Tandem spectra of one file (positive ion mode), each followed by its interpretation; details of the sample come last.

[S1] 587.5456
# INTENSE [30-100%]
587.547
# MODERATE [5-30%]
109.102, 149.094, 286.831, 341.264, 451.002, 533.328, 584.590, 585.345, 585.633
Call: Best ion formula, uncertain: C36H72N2NaO2+. Another ion of the same compound would help confirm this. Observed at 11.7 min.

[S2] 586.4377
# INTENSE [30-100%]
418.251 [C26H32N3O2+], 474.312 [C30H40N3O2+], 475.312, 530.371 [C34H48N3O2+ loss of C4H8]
# MODERATE [5-30%]
306.128 [C23H16N+], 362.184 [C22H24N3O2+], 476.322 [C30H42N3O2+], 531.385, 584.609, 586.433 [precursor]
Call: Best ion formula, uncertain: C38H56N3O2+. This scan alone may not settle the call. Observed at 11.8 min.

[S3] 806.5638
# INTENSE [30-100%]
184.072
# MODERATE [5-30%]
109.096, 185.067, 296.213, 405.336 [C26H45O3+], 470.403, 495.481, 602.281, 748.529 [C43H75NO7P+ loss of C3H6O], 806.575 [precursor]
Call: Likely formula C46H80NO8P ([M+H]+, ion C46H81NO8P+). Class: Glycerophospholipids. This scan alone may not settle the call. Observed at 11.9 min.

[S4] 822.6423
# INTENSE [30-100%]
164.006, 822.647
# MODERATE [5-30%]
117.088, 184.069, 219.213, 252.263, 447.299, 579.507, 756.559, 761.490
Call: Best ion formula, uncertain: C46H89NNaO9+. Another ion of the same compound would help confirm this. Observed at 12.2 min.

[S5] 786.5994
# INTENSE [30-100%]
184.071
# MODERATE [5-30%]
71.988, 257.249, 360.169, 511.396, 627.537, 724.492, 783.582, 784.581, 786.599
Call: Best ion formula, uncertain: C44H85NO8P+. Observed at 12.5 min.

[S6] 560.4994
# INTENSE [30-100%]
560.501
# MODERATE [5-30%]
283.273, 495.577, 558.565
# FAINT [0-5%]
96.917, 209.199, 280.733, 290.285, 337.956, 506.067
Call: Ion formula C34H67NNaO3+; adduct and structure open. Another ion of the same compound would help confirm this. Observed at 12.7 min.

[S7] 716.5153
# INTENSE [30-100%]
263.239, 575.498 [C37H67O4+], 576.506 [C33H71NO4P+]
# MODERATE [5-30%]
175.136, 267.166, 320.899, 577.513, 577.545, 660.526 [C37H75NO6P+ loss of C2O2], 714.649
Call: A weak lead: PE 34:2, C39H74NO8P, [M+H]+. This scan alone may not settle the call. Observed at 12.9 min.

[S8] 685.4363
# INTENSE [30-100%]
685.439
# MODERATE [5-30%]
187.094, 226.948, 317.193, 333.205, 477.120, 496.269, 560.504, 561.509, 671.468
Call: Ion formula C42H63NaO4P+; adduct and structure open. Another ion of the same compound would help confirm this. Observed at 12.9 min.

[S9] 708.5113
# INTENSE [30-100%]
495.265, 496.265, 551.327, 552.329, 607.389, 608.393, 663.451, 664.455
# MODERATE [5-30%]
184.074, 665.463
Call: Neutral losses: C2H7N to 663.451. Observed at 13.0 min.

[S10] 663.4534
# INTENSE [30-100%]
495.264 [C30H40O4P+], 496.266, 551.329 [C34H48O4P+], 607.387 [C38H56O4P+ loss of C4H8]
# MODERATE [5-30%]
87.041, 439.201 [C26H32O4P+], 497.275, 552.329, 608.394, 663.453 [precursor]
Call: Likely Tris(2,4-di-tert-butylphenyl)phosphate, CC(C)(C)c1ccc(OP(=O)(Oc2ccc(C(C)(C)C)cc2C(C)(C)C)Oc2ccc(C(C)(C)C)cc2C(C)(C)C)c(C(C)(C)C)c1 (C42H63O4P, [M+H]+). Class: Organic phosphoric acids and derivatives. Observed at 13.0 min.
Possible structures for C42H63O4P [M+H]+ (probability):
- Tris(2,4-di-tert-butylphenyl)phosphate, CC(C)(C)c1ccc(OP(=O)(Oc2ccc(C(C)(C)C)cc2C(C)(C)C)Oc2ccc(C(C)(C)C)cc2C(C)(C)C)c(C(C)(C)C)c1 (0.81)
- other (0.19)

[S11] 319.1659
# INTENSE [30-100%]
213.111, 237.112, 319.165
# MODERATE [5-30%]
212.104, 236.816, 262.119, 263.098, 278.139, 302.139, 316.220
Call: Neutral losses: NH3 to 302.139. Formula candidates: C17H23N2O4+ 0.72; C14H27N2O4S+ 0.14. If C17H23N2O4+: fragment formulas: 302.139 C17H20NO4+, 278.139 C15H20NO4+, 237.112 C13H17O4+, 213.111 C11H17O4+. Observed at 13.2 min.

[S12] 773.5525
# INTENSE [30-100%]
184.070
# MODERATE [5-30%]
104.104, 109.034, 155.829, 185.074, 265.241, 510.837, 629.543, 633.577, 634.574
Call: Best ion formula, uncertain: C42H79NO9P+. What was isolated is the M+1 isotope of that ion. Observed at 13.3 min.

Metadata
Species named by the depositors: Homo sapiens
MS platform: maXis
Study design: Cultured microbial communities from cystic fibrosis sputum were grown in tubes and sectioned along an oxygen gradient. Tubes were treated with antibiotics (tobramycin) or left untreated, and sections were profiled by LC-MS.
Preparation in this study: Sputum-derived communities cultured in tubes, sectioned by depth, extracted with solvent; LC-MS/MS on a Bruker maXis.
Treatment: tobramycin
Material: sputum culture section
Data set: 3D WinCF Tubes
Accession: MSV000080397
